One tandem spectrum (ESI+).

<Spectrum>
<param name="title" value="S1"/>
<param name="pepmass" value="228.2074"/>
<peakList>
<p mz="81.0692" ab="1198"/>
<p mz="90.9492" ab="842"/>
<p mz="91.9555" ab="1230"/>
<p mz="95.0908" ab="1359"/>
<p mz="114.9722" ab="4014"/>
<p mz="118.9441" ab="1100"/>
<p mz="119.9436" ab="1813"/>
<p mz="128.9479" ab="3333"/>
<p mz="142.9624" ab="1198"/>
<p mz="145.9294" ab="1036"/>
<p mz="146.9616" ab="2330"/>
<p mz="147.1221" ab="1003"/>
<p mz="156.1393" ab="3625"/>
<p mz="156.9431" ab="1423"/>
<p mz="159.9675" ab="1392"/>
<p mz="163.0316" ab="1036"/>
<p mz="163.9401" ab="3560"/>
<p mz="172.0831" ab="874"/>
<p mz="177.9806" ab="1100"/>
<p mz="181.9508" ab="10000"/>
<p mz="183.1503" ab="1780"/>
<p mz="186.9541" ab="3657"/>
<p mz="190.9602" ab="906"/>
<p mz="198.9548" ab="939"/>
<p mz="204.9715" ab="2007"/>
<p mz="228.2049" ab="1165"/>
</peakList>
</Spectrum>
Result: Ion formula probably C12H26N3O+. This spectrum alone may not be enough to confirm it. Some main peaks are unassigned, so the spectrum may be mixed. Retention time: 96 s.

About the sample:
Mass spectrometer: maXis
Study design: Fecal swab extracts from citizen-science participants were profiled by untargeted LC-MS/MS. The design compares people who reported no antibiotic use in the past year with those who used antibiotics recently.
Run type: blank
Method: RP C18 LC-MS/MS positive, maXis qTOF
Study: AMG 500 antibiotics 09222016
MassIVE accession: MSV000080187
